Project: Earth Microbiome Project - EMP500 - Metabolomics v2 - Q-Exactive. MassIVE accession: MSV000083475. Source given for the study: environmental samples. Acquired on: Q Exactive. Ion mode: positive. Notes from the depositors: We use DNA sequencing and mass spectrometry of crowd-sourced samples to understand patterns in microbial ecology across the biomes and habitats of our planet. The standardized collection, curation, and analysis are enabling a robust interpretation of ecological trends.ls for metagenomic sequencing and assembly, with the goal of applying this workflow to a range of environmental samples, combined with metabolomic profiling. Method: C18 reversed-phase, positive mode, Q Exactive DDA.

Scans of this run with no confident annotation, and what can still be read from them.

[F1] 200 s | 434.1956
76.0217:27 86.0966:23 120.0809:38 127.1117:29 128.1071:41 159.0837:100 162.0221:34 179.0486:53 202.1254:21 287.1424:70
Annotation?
C18H32N3O7S+; most likely C18H31N3O7S as [M+H]+. No structure assigned. Likely class: Carboxylic acids and derivatives. Estimated probability 0.89.
Chance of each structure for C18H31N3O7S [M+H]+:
CCCCCC(=O)CCSCC(NC(=O)CCC(N)C(=O)O)C(=O)NCC(=O)O (in silico) 22%
something else 78%
Fragment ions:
m/z 76.0217 C2H6NS+
m/z 86.0966 C5H12N+
m/z 120.0809 C8H10N+
m/z 127.1117 C8H15O+
m/z 128.1071 C7H14NO+
m/z 159.0837 C8H15OS+
m/z 162.0221 C5H8NO3S+
m/z 202.1254 C10H20NOS+
m/z 287.1424 C13H23N2O3S+ (loss of C5H9NO4)

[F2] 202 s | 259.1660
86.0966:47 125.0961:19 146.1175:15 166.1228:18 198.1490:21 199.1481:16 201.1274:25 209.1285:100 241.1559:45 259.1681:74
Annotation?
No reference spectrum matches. No formula scored well. Neutral losses: H2O to 241.1559. Low-mass fragments fit 166.1228 C10H16NO+, 146.1175 C7H16NO2+, 125.0961 C8H13O+, 86.0966 C5H12N+. Possible markers: 86.0966 (leucine or isoleucine immonium).

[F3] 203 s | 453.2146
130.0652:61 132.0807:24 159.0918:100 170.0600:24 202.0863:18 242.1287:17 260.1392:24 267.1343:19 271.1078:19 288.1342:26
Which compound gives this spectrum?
[M+H]+ of C24H28N4O5; probably CC(O)C(NC(=O)C(N)Cc1c[nH]c2ccccc12)C(=O)NC(Cc1ccccc1)C(=O)O or a near isomer. Likely class: Polypeptides. Estimated probability 0.72.
Chance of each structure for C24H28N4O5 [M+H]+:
CC(O)C(NC(=O)C(N)Cc1c[nH]c2ccccc12)C(=O)NC(Cc1ccccc1)C(=O)O 72%
something else 28%
Fragment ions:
m/z 130.0652 C9H8N+
m/z 132.0807 C9H10N+
m/z 159.0918 C10H11N2+
m/z 170.0600 C11H8NO+
m/z 202.0863 C12H12NO2+
m/z 242.1287 C14H16N3O+
m/z 260.1392 C14H18N3O2+ (loss of C10H11NO3)
m/z 267.1343 C13H19N2O4+ (loss of C11H10N2O)
m/z 271.1078 C15H15N2O3+ (loss of C9H14N2O2)
m/z 288.1342 C15H18N3O3+ (loss of C9H11NO2)

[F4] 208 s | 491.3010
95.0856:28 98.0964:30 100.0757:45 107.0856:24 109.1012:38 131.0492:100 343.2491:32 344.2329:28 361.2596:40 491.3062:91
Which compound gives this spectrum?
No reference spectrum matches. No formula scored well. Low-mass fragments fit 109.1012 C8H13+, 107.0856 C8H11+, 100.0757 C5H10NO+, 98.0964 C6H12N+, 95.0856 C7H11+.

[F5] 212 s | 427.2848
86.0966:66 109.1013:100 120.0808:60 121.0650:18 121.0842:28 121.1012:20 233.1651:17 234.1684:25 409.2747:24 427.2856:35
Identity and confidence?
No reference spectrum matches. No formula scored well. Neutral losses: H2O to 409.2747. Low-mass fragments fit 121.0650 C8H9O+, 120.0808 C8H10N+, 109.1013 C8H13+, 86.0966 C5H12N+. Possible markers: 120.0808 (phenylalanine immonium), 86.0966 (leucine or isoleucine immonium).

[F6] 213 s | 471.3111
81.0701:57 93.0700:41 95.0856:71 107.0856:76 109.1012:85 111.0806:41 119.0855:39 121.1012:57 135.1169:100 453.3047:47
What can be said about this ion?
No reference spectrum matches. No formula scored well. Low-mass fragments fit 119.0855 C9H11+, 111.0806 C7H11O+, 109.1012 C8H13+, 107.0856 C8H11+, 95.0856 C7H11+, 93.0700 C7H9+, 81.0701 C6H9+.

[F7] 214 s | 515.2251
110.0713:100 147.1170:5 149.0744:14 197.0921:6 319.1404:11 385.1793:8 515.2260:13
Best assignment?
Tentative composition C24H31N6O7+. Estimated probability 0.61.
Fragment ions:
m/z 110.0713 C5H8N3+
m/z 197.0921 C9H13N2O3+
m/z 319.1404 C15H19N4O4+ (loss of C9H12N2O3)
m/z 515.2260 C24H31N6O7+ precursor

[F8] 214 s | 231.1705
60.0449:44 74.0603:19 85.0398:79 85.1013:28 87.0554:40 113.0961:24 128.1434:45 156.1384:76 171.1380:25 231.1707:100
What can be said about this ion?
C11H23N2O3+; most likely C11H22N2O3 as [M+H]+. No structure assigned. Estimated probability 0.77.
Fragment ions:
m/z 60.0449 C2H6NO+ (loss of C9H17NO2)
m/z 74.0603 C3H8NO+ (loss of C8H15NO2)
m/z 85.0398 C3H5N2O+ (loss of C8H18O2)
m/z 85.1013 C6H13+ (loss of C5H10N2O3)
m/z 87.0554 C3H7N2O+ (loss of C8H16O2)
m/z 113.0961 C7H13O+ (loss of C4H10N2O2)
m/z 128.1434 C8H18N+ (loss of C3H5NO3)
m/z 156.1384 C9H18NO+ (loss of C2H5NO2)
m/z 171.1380 C10H19O2+ (loss of CH4N2O)
m/z 231.1707 C11H23N2O3+ precursor
